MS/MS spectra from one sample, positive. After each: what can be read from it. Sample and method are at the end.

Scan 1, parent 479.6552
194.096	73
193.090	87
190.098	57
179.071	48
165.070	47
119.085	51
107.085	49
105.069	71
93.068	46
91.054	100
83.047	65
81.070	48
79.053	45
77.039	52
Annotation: By mass alone: 107.085 C8H11+, 81.070 C6H9+. No confident formula. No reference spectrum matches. Elutes at 7.2 min.

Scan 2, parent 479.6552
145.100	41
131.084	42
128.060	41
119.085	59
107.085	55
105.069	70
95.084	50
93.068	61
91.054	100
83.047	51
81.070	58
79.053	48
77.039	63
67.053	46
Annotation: By mass alone: 107.085 C8H11+, 81.070 C6H9+. No confident formula. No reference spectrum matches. Elutes at 7.3 min.

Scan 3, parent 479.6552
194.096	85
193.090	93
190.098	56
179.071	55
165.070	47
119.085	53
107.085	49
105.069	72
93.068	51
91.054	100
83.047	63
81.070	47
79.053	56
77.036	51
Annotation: By mass alone: 107.085 C8H11+, 81.070 C6H9+. No confident formula. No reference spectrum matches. Elutes at 7.3 min.

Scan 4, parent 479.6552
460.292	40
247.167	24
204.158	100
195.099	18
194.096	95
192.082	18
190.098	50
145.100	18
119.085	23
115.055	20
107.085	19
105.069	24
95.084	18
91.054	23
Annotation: By mass alone: 107.085 C8H11+. No confident formula. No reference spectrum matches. Elutes at 7.2 min.

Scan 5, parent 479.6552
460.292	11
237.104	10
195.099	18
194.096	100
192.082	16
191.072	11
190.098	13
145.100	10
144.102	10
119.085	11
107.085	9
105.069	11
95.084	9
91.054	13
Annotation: By mass alone: 144.102 C7H14NO2+, 107.085 C8H11+. No confident formula. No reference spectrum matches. Elutes at 7.3 min.

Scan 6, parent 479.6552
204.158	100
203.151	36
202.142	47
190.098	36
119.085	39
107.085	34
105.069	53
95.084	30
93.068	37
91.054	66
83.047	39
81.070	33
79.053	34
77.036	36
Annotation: By mass alone: 107.085 C8H11+, 81.070 C6H9+. No confident formula. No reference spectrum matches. Elutes at 7.2 min.

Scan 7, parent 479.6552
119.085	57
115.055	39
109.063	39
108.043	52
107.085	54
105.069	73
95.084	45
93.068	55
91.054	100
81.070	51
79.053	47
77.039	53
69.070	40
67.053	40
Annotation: By mass alone: 107.085 C8H11+, 81.070 C6H9+, 69.070 C5H9+. No confident formula. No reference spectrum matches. Elutes at 7.3 min.

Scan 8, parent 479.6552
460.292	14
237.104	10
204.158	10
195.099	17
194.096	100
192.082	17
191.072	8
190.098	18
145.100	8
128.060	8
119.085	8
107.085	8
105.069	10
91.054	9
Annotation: By mass alone: 107.085 C8H11+. No confident formula. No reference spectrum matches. Elutes at 7.3 min.

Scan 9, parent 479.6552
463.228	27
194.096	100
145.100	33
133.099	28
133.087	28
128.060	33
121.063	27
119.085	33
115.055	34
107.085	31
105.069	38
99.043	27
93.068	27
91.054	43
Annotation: By mass alone: 107.085 C8H11+. No confident formula. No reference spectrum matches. Elutes at 7.3 min.

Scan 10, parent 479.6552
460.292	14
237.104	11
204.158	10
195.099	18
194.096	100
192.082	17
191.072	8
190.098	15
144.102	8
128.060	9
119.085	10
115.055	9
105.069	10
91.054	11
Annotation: By mass alone: 144.102 C7H14NO2+. No confident formula. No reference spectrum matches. Elutes at 7.3 min.

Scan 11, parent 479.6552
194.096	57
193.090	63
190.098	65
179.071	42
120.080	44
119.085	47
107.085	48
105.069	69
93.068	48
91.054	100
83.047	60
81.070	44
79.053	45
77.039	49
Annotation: By mass alone: 107.085 C8H11+, 81.070 C6H9+. No confident formula. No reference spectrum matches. Elutes at 7.2 min.

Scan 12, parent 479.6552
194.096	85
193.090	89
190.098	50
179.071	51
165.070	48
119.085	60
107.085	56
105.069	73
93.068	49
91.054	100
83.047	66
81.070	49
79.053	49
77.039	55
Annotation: By mass alone: 107.085 C8H11+, 81.070 C6H9+. No confident formula. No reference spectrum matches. Elutes at 7.3 min.

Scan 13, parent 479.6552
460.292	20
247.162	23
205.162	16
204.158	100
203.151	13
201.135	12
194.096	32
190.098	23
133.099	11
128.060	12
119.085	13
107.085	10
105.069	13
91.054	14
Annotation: By mass alone: 107.085 C8H11+. No confident formula. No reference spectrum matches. Elutes at 7.2 min.

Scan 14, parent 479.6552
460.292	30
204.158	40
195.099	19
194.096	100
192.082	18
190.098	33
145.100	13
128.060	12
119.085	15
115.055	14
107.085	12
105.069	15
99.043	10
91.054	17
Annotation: By mass alone: 107.085 C8H11+. No confident formula. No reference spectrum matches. Elutes at 7.2 min.

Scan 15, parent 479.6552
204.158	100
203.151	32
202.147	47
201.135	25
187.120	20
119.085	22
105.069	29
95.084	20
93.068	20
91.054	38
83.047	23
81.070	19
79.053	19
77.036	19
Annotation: By mass alone: 81.070 C6H9+. No confident formula. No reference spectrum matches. Elutes at 7.2 min.

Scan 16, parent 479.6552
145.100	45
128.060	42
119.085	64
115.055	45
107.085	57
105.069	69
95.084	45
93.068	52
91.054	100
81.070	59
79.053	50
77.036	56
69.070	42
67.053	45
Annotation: By mass alone: 107.085 C8H11+, 81.070 C6H9+, 69.070 C5H9+. No confident formula. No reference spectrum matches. Elutes at 7.3 min.

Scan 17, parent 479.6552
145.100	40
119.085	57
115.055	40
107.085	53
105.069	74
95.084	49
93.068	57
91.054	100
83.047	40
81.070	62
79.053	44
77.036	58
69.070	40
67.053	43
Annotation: By mass alone: 107.085 C8H11+, 81.070 C6H9+, 69.070 C5H9+. No confident formula. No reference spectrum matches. Elutes at 7.3 min.

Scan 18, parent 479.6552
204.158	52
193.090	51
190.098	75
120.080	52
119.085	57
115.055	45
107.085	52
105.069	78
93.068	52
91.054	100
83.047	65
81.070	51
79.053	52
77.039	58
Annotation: By mass alone: 107.085 C8H11+, 81.070 C6H9+. No confident formula. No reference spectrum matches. Elutes at 7.2 min.

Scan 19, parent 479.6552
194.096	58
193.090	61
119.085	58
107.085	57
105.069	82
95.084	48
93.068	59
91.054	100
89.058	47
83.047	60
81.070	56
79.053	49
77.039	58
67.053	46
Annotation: By mass alone: 107.085 C8H11+, 81.070 C6H9+. No confident formula. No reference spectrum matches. Elutes at 7.3 min.

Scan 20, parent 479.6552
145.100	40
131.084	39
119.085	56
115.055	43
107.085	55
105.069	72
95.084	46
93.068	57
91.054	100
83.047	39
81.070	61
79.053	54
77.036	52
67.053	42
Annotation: By mass alone: 107.085 C8H11+, 81.070 C6H9+. No confident formula. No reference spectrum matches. Elutes at 7.3 min.

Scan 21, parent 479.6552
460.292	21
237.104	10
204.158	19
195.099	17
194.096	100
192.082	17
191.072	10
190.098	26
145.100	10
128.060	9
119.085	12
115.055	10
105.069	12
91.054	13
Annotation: No confident formula. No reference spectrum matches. Elutes at 7.2 min.

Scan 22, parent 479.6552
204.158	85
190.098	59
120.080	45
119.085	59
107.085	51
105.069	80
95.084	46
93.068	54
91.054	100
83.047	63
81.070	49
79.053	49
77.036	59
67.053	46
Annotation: By mass alone: 107.085 C8H11+, 81.070 C6H9+. No confident formula. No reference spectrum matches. Elutes at 7.2 min.

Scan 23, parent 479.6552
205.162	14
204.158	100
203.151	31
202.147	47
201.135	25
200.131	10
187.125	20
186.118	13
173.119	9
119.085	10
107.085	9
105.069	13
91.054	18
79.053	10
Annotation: By mass alone: 107.085 C8H11+. No confident formula. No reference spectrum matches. Elutes at 7.2 min.

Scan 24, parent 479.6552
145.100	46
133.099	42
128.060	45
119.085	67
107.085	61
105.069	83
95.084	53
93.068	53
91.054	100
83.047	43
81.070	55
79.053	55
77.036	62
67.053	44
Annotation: By mass alone: 107.085 C8H11+, 81.070 C6H9+. No confident formula. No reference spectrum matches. Elutes at 7.3 min.

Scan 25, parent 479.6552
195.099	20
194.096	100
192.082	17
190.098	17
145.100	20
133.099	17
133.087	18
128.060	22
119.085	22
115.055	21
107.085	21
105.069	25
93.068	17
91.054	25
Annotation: By mass alone: 107.085 C8H11+. No confident formula. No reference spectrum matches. Elutes at 7.3 min.

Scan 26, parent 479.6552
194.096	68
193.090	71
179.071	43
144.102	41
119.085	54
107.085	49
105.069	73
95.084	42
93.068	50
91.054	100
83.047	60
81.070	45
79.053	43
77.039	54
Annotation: By mass alone: 144.102 C7H14NO2+, 107.085 C8H11+, 81.070 C6H9+. No confident formula. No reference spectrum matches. Elutes at 7.3 min.

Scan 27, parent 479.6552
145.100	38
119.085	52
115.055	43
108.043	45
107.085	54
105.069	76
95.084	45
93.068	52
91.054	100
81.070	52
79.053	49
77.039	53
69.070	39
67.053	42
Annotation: By mass alone: 107.085 C8H11+, 81.070 C6H9+, 69.070 C5H9+. No confident formula. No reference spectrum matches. Elutes at 7.3 min.

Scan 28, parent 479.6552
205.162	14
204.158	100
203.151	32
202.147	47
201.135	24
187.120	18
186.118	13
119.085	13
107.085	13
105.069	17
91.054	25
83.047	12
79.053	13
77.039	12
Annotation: By mass alone: 107.085 C8H11+. No confident formula. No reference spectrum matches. Elutes at 7.2 min.

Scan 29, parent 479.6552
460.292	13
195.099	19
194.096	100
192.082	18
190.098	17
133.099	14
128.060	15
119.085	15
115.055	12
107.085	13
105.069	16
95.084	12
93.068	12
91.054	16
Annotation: By mass alone: 107.085 C8H11+. No confident formula. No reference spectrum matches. Elutes at 7.3 min.

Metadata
Species named by the depositors: Water
Sample: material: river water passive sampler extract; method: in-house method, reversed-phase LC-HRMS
